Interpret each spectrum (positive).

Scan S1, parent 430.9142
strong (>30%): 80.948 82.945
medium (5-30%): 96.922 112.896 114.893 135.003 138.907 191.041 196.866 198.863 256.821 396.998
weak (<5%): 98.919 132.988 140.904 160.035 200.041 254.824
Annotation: Reads as inorganic or metal-containing ion. Confidence 0.80. RT 0.3 min.

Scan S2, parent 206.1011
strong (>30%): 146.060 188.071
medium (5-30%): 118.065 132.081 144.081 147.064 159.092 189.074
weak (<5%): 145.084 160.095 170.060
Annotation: Likely Tryptophan, NC(Cc1c[nH]c2ccccc12)C(=O)O (C11H12N2O2, [M+H]+). Class: Indoles and derivatives. What was isolated is the M+1 isotope of that ion. Confidence 0.77. RT 1.0 min.

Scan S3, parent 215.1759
strong (>30%): 86.097 [C5H12N+] 142.123 [C8H16NO+ (piece *CCCCCNC(=O)CC)] 159.149 [C8H19N2O+ (piece *NCCCCCNC(=O)CC)] 215.176 [C11H23N2O2+ precursor]
medium (5-30%): 59.075 79.016 80.948 87.100 102.055 [C4H8NO2+] 118.886 123.081 [C8H11O+] 143.127 153.091 171.121 175.035 189.088 198.113
Annotation: Likely N-[5-(propanoylamino)pentyl]propanamide, CCC(=O)NCCCCCNC(=O)CC (C11H22N2O2, [M+H]+). Class: Carboxylic acids and derivatives. Confidence 0.71. RT 2.1 min.
Possible structures for C11H22N2O2 [M+H]+ (probability): N-[5-(propanoylamino)pentyl]propanamide, CCC(=O)NCCCCCNC(=O)CC: 0.71 | something else: 0.29

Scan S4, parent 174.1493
strong (>30%): 86.097 [C5H12N+] 156.139 [C9H18NO+]
medium (5-30%): 57.070 [C4H9+] 58.066 [C3H8N+] 69.070 [C5H9+] 70.065 [C4H8N+] 102.055 [C4H8NO2+] 106.992 111.117 [C8H15+] 114.092 [C6H12NO+] 125.003 130.050 130.066 130.967 157.142 158.003
weak (<5%): 100.112 [C6H14N+] 148.978
Annotation: Likely formula C9H19NO2 ([M+H]+, ion C9H20NO2+). Confidence 0.84. RT 2.4 min.

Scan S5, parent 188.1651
strong (>30%): 86.097 [C5H12N+] 102.055 [C4H8NO2+] 111.081 [C7H11O+] 125.097 [C8H13O+] 153.091
medium (5-30%): 56.050 [C3H6N+] 69.070 [C5H9+] 83.086 [C6H11+] 93.070 [C7H9+] 107.086 [C8H11+] 118.950 121.973 128.107 [C7H14NO+] 146.061 148.977 166.988 170.118 170.154 [C10H20NO+]
Annotation: Best ion formula, uncertain: C10H22NO2+. Confidence 0.75. RT 2.6 min.

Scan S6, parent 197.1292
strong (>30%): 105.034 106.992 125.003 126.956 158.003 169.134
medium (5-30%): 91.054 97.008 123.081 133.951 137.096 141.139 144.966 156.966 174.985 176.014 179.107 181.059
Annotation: Precursor loses CO to 169.134. By mass alone: 169.134 C9H17N2O+, 141.139 C8H17N2+, 137.096 C9H13O+, 123.081 C8H11O+, 91.054 C7H7+. Commonly read as 91.054 (benzyl or tropylium), though other structures fit. Formula: undetermined. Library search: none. RT 2.7 min.

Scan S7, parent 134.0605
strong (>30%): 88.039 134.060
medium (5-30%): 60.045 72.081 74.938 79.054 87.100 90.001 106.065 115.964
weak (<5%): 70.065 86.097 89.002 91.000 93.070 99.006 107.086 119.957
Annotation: Likely formula C8H7NO ([M+H]+, ion C8H8NO+). RT 3.0 min.

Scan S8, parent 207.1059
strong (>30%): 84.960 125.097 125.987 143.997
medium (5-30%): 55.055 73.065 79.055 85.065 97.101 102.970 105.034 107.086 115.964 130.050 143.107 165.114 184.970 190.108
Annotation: Likely calcium adduct ion: CaC11H19O+. Confidence 0.53. RT 3.1 min.

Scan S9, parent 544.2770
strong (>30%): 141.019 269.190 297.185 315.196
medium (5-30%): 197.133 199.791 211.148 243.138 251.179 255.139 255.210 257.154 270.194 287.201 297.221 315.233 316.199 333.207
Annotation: By mass alone: 141.019 C6H5O4+. Formula: undetermined. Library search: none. RT 3.1 min.

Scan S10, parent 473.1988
strong (>30%): 165.091 [C10H13O2+]
medium (5-30%): 64.978 118.145 127.076 [C7H11O2+] 141.019 [C6H5O4+] 166.095 196.148 261.149 279.159 [C16H23O4+] 298.143 445.513
weak (<5%): 62.987 101.132 [C7H17+] 196.139 348.350 404.128
Annotation: Likely formula C20H34O11 ([M+Na]+, ion C20H34NaO11+). Class: Carboxylic acids and derivatives. This ion alone may not settle the call. Confidence 0.82. RT 3.3 min.

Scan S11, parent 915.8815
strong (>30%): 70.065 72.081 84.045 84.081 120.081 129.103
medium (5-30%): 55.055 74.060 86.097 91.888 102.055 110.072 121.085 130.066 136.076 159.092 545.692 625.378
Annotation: By mass alone: 159.092 C10H11N2+, 136.076 C8H10NO+, 130.066 C9H8N+, 129.103 C6H13N2O+, 120.081 C8H10N+, 110.072 C5H8N3+, 102.055 C4H8NO2+, 86.097 C5H12N+, 84.081 C5H10N+, 84.045 C4H6NO+, 74.060 C3H8NO+, 72.081 C4H10N+, 70.065 C4H8N+, 55.055 C4H7+. Commonly read as 159.092 (tryptophan immonium), 136.076 (tyrosine immonium), 130.066 (indole methylene), though other structures fit. Formula: undetermined. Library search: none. RT 3.8 min.

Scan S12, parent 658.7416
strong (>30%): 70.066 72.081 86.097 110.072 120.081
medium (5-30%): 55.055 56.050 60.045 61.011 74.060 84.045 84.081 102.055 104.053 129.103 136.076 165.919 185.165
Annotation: By mass alone: 136.076 C8H10NO+, 129.103 C6H13N2O+, 120.081 C8H10N+, 110.072 C5H8N3+, 102.055 C4H8NO2+, 86.097 C5H12N+, 84.081 C5H10N+, 84.045 C4H6NO+, 74.060 C3H8NO+, 72.081 C4H10N+, 70.066 C4H8N+, 60.045 C2H6NO+, 56.050 C3H6N+. Commonly read as 120.081 (phenylalanine immonium), 110.072 (histidine immonium), 86.097 (leucine or isoleucine immonium), though other structures fit. Formula: undetermined. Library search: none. RT 3.9 min.

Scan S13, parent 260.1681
strong (>30%): 81.070 [C6H9+] 95.086 [C7H11+] 156.175 [C10H22N+] 243.141 [C13H23O2S+] 260.168 [C13H26NO2S+ precursor]
medium (5-30%): 67.055 [C5H7+] 69.070 [C5H9+] 73.065 [C4H9O+] 83.086 [C6H11+] 109.102 [C8H13+] 119.086 [C9H11+] 137.133 [C10H17+] 161.133 [C12H17+] 169.087 189.055 214.162 [C12H24NS+] 237.908 244.119
Annotation: [M+H]+ of C13H25NO2S; best candidate, uncertain: 2-nonyl-1,3-thiazolidine-4-carboxylic acid, CCCCCCCCCC1NC(C(=O)O)CS1. Confidence 0.67. RT 4.1 min.
Possible structures for C13H25NO2S [M+H]+ (probability): 2-nonyl-1,3-thiazolidine-4-carboxylic acid, CCCCCCCCCC1NC(C(=O)O)CS1: 0.67 | CCCCCC=CCCCNC(CS)C(=O)O: 0.06 | something else: 0.27

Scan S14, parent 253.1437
strong (>30%): 193.123 [C12H17O2+]
medium (5-30%): 90.977 137.097 [C9H13O+] 151.076 [C9H11O2+] 184.890 194.126 253.144 [C14H21O4+ precursor]
weak (<5%): 57.070 [C4H9+] 69.070 [C5H9+] 95.086 109.065 [C7H9O+] 119.086 121.101 [C9H13+] 159.117 212.238 213.923 217.159 237.149
Annotation: Best ion formula, uncertain: C14H21O4+. Confidence 0.70. RT 4.4 min.

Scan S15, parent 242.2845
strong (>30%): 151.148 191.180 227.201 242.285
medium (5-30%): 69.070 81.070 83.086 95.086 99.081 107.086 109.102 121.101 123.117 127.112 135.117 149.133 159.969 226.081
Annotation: Formula: undetermined. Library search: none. RT 4.8 min.

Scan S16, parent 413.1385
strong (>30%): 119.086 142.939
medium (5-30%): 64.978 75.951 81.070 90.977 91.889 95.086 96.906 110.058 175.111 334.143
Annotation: By mass alone: 119.086 C9H11+, 95.086 C7H11+, 81.070 C6H9+. Formula: undetermined. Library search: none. RT 4.9 min.

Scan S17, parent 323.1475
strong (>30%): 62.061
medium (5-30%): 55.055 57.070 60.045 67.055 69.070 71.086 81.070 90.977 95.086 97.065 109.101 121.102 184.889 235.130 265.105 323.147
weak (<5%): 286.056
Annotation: By mass alone: 121.102 C9H13+, 109.101 C8H13+, 97.065 C6H9O+, 95.086 C7H11+, 81.070 C6H9+, 71.086 C5H11+, 69.070 C5H9+, 67.055 C5H7+, 62.061 C2H8NO+, 60.045 C2H6NO+, 57.070 C4H9+, 55.055 C4H7+. Formula: undetermined. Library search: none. RT 5.9 min.

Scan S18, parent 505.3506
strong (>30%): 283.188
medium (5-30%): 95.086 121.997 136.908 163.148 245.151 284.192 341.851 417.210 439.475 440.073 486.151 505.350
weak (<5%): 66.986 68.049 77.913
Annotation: Best ion formula, uncertain: C25H49N2O8+. This ion alone may not settle the call. RT 6.0 min.

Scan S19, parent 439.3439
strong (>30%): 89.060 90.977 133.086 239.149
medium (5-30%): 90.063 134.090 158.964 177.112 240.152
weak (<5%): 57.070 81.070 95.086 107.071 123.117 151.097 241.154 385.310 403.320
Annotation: By mass alone: 133.086 C6H13O3+, 89.060 C4H9O2+. Commonly read as 133.086 (polyethylene glycol unit), 89.060 (polyethylene glycol unit), though other structures fit. Formula: undetermined. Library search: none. RT 6.2 min.

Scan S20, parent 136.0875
strong (>30%): 68.050 [C4H6N+] 95.060 [C5H7N2+] 96.056 [C4H6N3+] 96.068 109.076 [C6H9N2+] 111.056 136.088 [C7H10N3+ precursor]
medium (5-30%): 55.042 81.070 [C6H9+] 91.055 91.889 94.053 [C5H6N2+•] 95.086 97.040 97.076 [C5H9N2+] 110.072 [C5H8N3+] 128.951 134.072
Annotation: Best ion formula, uncertain: C7H10N3+. Confidence 0.82. RT 6.7 min.

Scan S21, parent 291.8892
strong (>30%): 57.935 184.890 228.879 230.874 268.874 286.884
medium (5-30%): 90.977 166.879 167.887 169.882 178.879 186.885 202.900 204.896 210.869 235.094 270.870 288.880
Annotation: Reads as inorganic or metal-containing ion. Confidence 0.80. RT 8.3 min.

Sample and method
Species: Homo sapiens
MS platform: Q Exactive
Study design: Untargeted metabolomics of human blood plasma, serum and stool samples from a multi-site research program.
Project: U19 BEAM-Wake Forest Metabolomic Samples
